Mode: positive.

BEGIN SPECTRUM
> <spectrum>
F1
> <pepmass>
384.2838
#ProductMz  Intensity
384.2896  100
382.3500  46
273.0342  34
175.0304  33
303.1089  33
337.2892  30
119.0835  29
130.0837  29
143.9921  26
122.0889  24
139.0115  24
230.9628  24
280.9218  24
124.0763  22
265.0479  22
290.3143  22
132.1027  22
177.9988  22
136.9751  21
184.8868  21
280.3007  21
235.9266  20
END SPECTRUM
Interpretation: Best ion formula, uncertain: C23H39NNaO2+. Another ion of the same compound would help confirm this. Much of the strong signal is not assigned to this ion. RT = 12.0 min

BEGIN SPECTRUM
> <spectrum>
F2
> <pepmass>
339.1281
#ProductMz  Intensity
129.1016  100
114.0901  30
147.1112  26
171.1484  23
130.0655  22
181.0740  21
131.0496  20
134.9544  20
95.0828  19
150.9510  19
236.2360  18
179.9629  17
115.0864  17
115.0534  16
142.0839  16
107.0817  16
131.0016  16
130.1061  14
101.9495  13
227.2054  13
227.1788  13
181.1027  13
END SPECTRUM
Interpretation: Ion C17H20N2NaO4+, likely [M+Na]+ of C17H20N2O4; structure open. Likely class: Carboxylic acids and derivatives. Another ion of the same compound would help confirm this. Confidence 0.89. RT = 7.9 min.
Peak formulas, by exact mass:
- m/z 114.0901 C6H12NO+
- m/z 115.0534 C9H7+
- m/z 115.0864 C5H11N2O+
- m/z 130.0655 C9H8N+
- m/z 131.0496 C9H7O+
- m/z 147.1112 C6H15N2O2+

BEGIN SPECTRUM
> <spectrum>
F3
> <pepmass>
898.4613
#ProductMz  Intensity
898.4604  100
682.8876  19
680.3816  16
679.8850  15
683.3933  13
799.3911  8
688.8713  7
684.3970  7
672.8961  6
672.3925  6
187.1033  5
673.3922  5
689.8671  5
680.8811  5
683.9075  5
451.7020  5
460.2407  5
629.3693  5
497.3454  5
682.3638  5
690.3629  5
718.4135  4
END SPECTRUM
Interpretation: Ion C46H65N7NaO10+, likely [M+Na]+ of C46H65N7O10; structure open. Likely class: Peptidomimetics. Another ion of the same compound would help confirm this. Confidence 0.89. RT = 9.3 min.
Peak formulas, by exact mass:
- m/z 187.1033 C6H16N2NaO3+
- m/z 898.4604 C46H65N7NaO10+ precursor

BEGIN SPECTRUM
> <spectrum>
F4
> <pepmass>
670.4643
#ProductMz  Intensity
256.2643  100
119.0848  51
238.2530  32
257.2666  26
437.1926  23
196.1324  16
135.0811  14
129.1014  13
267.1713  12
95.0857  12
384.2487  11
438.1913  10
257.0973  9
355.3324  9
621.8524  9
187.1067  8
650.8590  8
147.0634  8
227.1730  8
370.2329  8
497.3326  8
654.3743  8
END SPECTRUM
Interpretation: Low-mass fragments fit 95.0857 C7H11+. RT = 9.1 min

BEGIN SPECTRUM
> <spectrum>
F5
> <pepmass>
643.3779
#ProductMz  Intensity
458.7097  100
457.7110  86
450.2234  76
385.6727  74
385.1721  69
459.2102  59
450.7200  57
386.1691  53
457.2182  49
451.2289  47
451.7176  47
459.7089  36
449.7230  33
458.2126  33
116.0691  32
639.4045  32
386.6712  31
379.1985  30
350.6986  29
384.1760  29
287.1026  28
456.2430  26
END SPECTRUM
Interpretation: Low-mass fragments fit 116.0691 C5H10NO2+. RT = 9.7 min

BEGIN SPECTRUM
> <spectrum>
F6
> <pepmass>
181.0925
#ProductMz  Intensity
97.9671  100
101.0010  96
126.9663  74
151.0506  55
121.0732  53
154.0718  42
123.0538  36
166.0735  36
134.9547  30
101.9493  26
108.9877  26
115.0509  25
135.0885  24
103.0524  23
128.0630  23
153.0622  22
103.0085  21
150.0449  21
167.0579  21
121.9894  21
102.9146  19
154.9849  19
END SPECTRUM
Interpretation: Mass differences fit C2H4 to 153.0622, CH2O2 to 135.0885, C2H4O2 to 121.0732. RT = 7.8 min

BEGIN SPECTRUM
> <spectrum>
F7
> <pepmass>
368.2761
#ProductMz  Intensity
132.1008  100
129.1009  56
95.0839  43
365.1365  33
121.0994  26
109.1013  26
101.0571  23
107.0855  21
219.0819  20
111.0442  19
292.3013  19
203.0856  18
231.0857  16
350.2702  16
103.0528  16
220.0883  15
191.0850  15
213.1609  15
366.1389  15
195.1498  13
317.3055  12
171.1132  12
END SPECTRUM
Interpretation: Ion formula C21H38NO4+; adduct and structure open. RT = 10.6 min

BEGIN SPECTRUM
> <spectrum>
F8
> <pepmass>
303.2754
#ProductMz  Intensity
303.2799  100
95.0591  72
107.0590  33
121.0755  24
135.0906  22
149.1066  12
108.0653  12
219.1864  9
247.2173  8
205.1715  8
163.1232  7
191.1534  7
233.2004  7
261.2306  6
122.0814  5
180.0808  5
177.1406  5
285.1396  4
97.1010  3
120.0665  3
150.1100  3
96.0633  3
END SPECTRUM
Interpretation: Candidate ion formulas, none certain: C20H35N2+ (77% of fragment height). RT = 14.1 min

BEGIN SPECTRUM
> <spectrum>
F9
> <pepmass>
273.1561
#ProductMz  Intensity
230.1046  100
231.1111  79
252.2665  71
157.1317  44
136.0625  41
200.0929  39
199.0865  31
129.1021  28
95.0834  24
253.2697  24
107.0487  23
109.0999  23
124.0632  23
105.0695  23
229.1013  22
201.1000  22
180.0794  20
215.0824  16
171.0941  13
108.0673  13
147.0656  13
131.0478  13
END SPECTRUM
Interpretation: Mass differences fit C3H6 to 231.1111. RT = 9.3 min

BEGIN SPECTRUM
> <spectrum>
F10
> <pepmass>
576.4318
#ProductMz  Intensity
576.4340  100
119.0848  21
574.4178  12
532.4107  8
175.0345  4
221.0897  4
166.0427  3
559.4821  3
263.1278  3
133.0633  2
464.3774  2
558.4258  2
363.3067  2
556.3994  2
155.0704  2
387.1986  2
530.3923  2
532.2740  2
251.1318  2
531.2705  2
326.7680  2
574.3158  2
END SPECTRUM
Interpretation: Mass differences fit H2O to 558.4258. Candidate ion formulas, none certain: C33H58N3O5+ (72% of fragment height). RT = 12.6 min

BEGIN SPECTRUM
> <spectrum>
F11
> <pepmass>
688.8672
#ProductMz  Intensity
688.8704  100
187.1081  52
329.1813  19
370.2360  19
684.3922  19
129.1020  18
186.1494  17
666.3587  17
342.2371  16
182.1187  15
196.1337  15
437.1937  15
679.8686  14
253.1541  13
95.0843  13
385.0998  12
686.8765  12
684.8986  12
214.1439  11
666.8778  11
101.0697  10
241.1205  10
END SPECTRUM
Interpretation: Low-mass fragments fit 101.0697 C4H9N2O+. RT = 9.4 min

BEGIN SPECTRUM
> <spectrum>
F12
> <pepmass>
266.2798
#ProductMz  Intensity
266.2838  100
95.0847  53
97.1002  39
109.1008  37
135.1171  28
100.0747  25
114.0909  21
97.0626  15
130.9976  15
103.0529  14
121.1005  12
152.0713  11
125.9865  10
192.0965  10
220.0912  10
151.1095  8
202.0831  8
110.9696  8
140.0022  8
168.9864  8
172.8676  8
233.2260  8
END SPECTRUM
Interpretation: Candidate ion formulas, none certain: C18H36N+ (41% of fragment height). RT = 12.0 min

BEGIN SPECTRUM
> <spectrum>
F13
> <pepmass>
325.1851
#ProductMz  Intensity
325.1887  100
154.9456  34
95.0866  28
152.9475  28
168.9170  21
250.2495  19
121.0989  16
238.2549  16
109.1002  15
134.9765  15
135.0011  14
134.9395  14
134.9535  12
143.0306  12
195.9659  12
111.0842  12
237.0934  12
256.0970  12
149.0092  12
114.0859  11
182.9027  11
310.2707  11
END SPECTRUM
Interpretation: Low-mass fragments fit 95.0866 C7H11+. RT = 9.2 min

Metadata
Species: Photorhabdus or Xenorhabdus
Instrument: impact
Preparation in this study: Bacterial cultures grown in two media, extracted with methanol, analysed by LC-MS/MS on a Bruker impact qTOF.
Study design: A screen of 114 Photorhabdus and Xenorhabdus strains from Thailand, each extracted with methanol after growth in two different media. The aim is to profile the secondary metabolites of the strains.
Sample metadata: method: Bruker impact qTOF LC-MS/MS; extract: methanol; material: bacterial culture extract
Dataset: PhotoXeno Thai screen
Tags: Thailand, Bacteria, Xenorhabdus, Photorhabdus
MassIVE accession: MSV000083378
